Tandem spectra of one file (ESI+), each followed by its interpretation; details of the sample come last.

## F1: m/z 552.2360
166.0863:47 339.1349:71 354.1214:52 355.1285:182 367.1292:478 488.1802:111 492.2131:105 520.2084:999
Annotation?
Ion C29H34N3O8+, likely [M+H]+ of C29H33N3O8; structure open. tR 303 s.
Annotated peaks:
520.2084: C28H30N3O7+ loss of CH4O
492.2131: C27H30N3O6+ loss of C2H4O2
488.1802: C27H26N3O6+ loss of C2H8O2
367.1292: C20H19N2O5+
355.1285: C19H19N2O5+
339.1349: C19H19N2O4+
166.0863: C9H12NO2+

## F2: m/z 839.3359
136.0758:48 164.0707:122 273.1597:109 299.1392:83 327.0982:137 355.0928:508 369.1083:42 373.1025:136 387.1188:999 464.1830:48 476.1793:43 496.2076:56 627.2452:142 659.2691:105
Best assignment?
Ion C41H51N4O15+, likely [M+H]+ of C41H50N4O15; structure open. This scan alone may not settle the call. tR 305 s.
Annotated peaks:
496.2076: C26H30N3O7+
476.1793: C20H30NO12+
464.1830: C25H26N3O6+
369.1083: C19H17N2O6+
355.0928: C18H15N2O6+
327.0982: C17H15N2O5+
299.1392: C17H19N2O3+
273.1597: C16H21N2O2+
164.0707: C9H10NO2+
136.0758: C8H10NO+
Candidates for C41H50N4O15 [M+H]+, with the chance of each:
Ep-PxB-2, COC(=O)C1C(=O)c2c([nH]c(Cc3[nH]c(C=O)c(C)c3CCOC3OC(CO)C(O)C(O)C3O)c2C)C1c1[nH]c(C=C2NC(=O)C(C(O)CO)=C2C)c(C)c1CCC(=O)O (30%)
other (70%)

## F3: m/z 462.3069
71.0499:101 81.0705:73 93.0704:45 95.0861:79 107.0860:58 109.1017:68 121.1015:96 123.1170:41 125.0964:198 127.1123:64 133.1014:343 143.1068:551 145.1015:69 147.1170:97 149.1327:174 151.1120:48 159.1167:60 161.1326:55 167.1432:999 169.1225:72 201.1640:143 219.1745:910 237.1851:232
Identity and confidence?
Ion C23H44NO8+, likely [M+NH4]+ of C23H40O8; structure open. tR 305 s.
Annotated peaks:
237.1851: C15H25O2+
219.1745: C15H23O+
201.1640: C15H21+
169.1225: C10H17O2+
167.1432: C11H19O+
161.1326: C12H17+
159.1167: C12H15+
151.1120: C10H15O+
149.1327: C11H17+
147.1170: C11H15+
145.1015: C11H13+
143.1068: C8H15O2+
133.1014: C10H13+
127.1123: C8H15O+
125.0964: C8H13O+
123.1170: C9H15+
121.1015: C9H13+
109.1017: C8H13+
107.0860: C8H11+
95.0861: C7H11+
93.0704: C7H9+
81.0705: C6H9+
71.0499: C4H7O+

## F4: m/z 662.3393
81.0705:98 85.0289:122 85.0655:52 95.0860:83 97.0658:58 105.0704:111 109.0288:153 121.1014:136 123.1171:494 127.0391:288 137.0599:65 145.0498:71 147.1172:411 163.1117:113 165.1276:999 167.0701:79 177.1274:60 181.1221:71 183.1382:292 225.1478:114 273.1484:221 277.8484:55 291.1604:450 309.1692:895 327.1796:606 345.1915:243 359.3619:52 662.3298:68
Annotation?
Tentative composition C31H52NO14+. tR 305 s.
Annotated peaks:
345.1915: C17H29O7+
327.1796: C17H27O6+
309.1692: C17H25O5+
291.1604: C17H23O4+
273.1484: C17H21O3+
183.1382: C11H19O2+
181.1221: C11H17O2+
177.1274: C12H17O+
167.0701: C9H11O3+
165.1276: C11H17O+
163.1117: C11H15O+
147.1172: C11H15+
145.0498: C6H9O4+
137.0599: C8H9O2+
127.0391: C6H7O3+
123.1171: C9H15+
121.1014: C9H13+
109.0288: C6H5O2+
105.0704: C8H9+
97.0658: C6H9O+
95.0860: C7H11+
85.0655: C5H9O+
85.0289: C4H5O2+
81.0705: C6H9+

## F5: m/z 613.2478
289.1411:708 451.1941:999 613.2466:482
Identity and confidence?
Ion C27H42NaO14+, likely [M+Na]+ of C27H42O14; structure open. tR 305 s.
Annotated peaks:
613.2466: precursor
451.1941: C21H32NaO9+
289.1411: C15H22NaO4+

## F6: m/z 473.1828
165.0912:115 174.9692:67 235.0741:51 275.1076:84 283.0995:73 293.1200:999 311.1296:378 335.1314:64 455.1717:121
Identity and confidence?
Tentative composition C26H25N4O5+. This scan alone may not settle the call. tR 309 s.
Annotated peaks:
455.1717: C26H23N4O4+ loss of H2O
311.1296: C20H15N4+
293.1200: C22H15N+•
283.0995: C18H11N4+
275.1076: C19H15O2+
165.0912: C10H13O2+

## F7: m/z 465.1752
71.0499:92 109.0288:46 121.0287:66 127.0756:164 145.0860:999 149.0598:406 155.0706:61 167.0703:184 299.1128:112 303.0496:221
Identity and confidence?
Tentative composition C21H30NaO10+. This scan alone may not settle the call. tR 312 s.
Annotated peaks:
303.0496: C13H12NaO7+
299.1128: C14H19O7+
167.0703: C9H11O3+
155.0706: C8H11O3+
149.0598: C9H9O2+
145.0860: C7H13O3+
127.0756: C7H11O2+
121.0287: C7H5O2+
109.0288: C6H5O2+
71.0499: C4H7O+

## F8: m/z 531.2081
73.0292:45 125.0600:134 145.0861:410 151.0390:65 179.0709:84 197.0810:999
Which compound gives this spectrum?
Ranked ion formulas (unconfirmed): C24H35O13+ (score 0.87, explains 85%). If right, neutral C24H34O13, [M+H]+. If C24H35O13+: fragment formulas: 197.0810 C10H13O4+, 179.0709 C10H11O3+, 151.0390 C8H7O3+, 145.0861 C7H13O3+, 125.0600 C7H9O2+, 73.0292 C3H5O2+. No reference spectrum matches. tR 314 s.

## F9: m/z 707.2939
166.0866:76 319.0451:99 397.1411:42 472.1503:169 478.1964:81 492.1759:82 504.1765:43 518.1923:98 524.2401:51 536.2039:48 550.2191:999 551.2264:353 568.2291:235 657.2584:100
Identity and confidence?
Ion C36H43N4O11+, likely [M+H]+ of C36H42N4O11; structure open. tR 317 s.
Annotated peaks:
657.2584: C35H37N4O9+ loss of CH6O2
568.2291: C29H34N3O9+
550.2191: C29H32N3O8+
536.2039: C28H30N3O8+
524.2401: C28H34N3O7+
518.1923: C28H28N3O7+
504.1765: C27H26N3O7+
492.1759: C26H26N3O7+
472.1503: C26H22N3O6+
397.1411: C21H21N2O6+
319.0451: C15H11O8+
166.0866: C9H12NO2+

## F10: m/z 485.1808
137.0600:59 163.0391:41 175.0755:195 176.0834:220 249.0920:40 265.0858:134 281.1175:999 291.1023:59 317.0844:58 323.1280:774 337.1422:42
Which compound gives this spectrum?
Tentative composition C26H29O9+. tR 317 s.
Annotated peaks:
323.1280: C20H19O4+
291.1023: C19H15O3+
281.1175: C18H17O3+
265.0858: C17H13O3+
249.0920: C17H13O2+
176.0834: C11H12O2+•
175.0755: C11H11O2+
163.0391: C9H7O3+
137.0600: C8H9O2+
Candidates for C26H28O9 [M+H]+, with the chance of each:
CC(=O)OCC1OC(c2cc(C(=O)CCc3ccc4occc4c3)c(O)cc2C)C(O)C(O)C1O (14%)
CC(=O)C(=C(C(C)=O)c1cccc(OC2OC(CO)C(O)C(O)C2O)c1C(C)=O)c1ccccc1 (4%)
other (82%)

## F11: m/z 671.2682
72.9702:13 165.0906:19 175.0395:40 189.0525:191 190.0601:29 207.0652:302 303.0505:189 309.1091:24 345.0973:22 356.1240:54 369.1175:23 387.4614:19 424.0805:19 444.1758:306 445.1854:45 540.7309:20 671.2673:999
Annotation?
Ion C33H44NaO13+, likely [M+Na]+ of C33H44O13; structure open. This scan alone may not settle the call. tR 317 s.
Annotated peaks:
671.2673: precursor
444.1758: C22H29NaO8+•
356.1240: C18H21NaO6+•
345.0973: C18H17O7+
309.1091: C17H18NaO4+
303.0505: C15H11O7+
207.0652: C11H11O4+
189.0525: C9H10NaO3+
175.0395: C10H7O3+
165.0906: C10H13O2+

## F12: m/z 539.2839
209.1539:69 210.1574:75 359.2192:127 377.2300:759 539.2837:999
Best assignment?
Ion C26H44NaO10+, likely [M+Na]+ of C26H44O10; structure open. This scan alone may not settle the call. tR 320 s.
Annotated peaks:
539.2837: precursor
377.2300: C20H34NaO5+
359.2192: C20H32NaO4+
209.1539: C13H21O2+

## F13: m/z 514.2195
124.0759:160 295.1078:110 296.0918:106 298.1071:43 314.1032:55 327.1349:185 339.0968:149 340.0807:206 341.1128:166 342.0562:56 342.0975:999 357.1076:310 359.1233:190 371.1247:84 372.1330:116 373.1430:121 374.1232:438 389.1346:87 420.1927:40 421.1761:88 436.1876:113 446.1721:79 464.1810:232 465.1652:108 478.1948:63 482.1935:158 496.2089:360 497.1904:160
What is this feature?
Tentative composition C26H32N3O8+. This scan alone may not settle the call. tR 321 s.
Annotated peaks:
497.1904: C26H29N2O8+ loss of NH3
496.2089: C26H30N3O7+ loss of H2O
482.1935: C25H28N3O7+ loss of CH4O
465.1652: C25H25N2O7+ loss of CH7NO
464.1810: C25H26N3O6+ loss of CH6O2
446.1721: C25H24N3O5+ loss of CH8O3
436.1876: C24H26N3O5+ loss of C2H6O3
421.1761: C24H25N2O5+ loss of C2H7NO3
420.1927: C24H26N3O4+ loss of C2H6O4
389.1346: C19H21N2O7+
374.1232: C19H20NO7+
373.1430: C24H21O4+
372.1330: C19H20N2O6+•
371.1247: C19H19N2O6+
359.1233: C18H19N2O6+
357.1076: C18H17N2O6+
342.0975: C18H16NO6+
341.1128: C18H17N2O5+
340.0807: C18H14NO6+
339.0968: C18H15N2O5+
327.1349: C18H19N2O4+
314.1032: C17H16NO5+
298.1071: C17H16NO4+
296.0918: C17H14NO4+
295.1078: C17H15N2O3+
124.0759: C7H10NO+

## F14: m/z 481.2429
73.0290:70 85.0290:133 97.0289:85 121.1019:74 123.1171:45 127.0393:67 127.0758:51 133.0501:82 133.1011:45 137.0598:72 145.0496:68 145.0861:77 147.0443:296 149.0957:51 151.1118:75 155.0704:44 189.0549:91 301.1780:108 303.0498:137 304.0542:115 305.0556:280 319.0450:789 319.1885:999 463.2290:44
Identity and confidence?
Small ions: 127.0758 C7H11O2+, 127.0393 C6H7O3+, 121.1019 C9H13+, 97.0289 C5H5O2+, 85.0290 C4H5O2+, 73.0290 C3H5O2+. No confident formula. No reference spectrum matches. tR 327 s.

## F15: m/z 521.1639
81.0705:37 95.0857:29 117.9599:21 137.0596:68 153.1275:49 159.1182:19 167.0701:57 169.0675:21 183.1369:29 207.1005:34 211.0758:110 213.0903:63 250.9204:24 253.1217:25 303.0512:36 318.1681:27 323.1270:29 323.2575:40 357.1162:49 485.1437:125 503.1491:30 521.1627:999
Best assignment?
Tentative composition C23H30NaO12+. This scan alone may not settle the call. tR 328 s.
Annotated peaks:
521.1627: precursor
357.1162: C14H22NaO9+
303.0512: C15H11O7+
211.0758: C14H11O2+
207.1005: C10H16NaO3+
183.1369: C9H20NaO2+
167.0701: C9H11O3+
159.1182: C12H15+
153.1275: C10H17O+
137.0596: C8H9O2+
95.0857: C7H11+
81.0705: C6H9+

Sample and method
Organism: Betula populifolia
Acquired on: Orbitrap Fusion
Sample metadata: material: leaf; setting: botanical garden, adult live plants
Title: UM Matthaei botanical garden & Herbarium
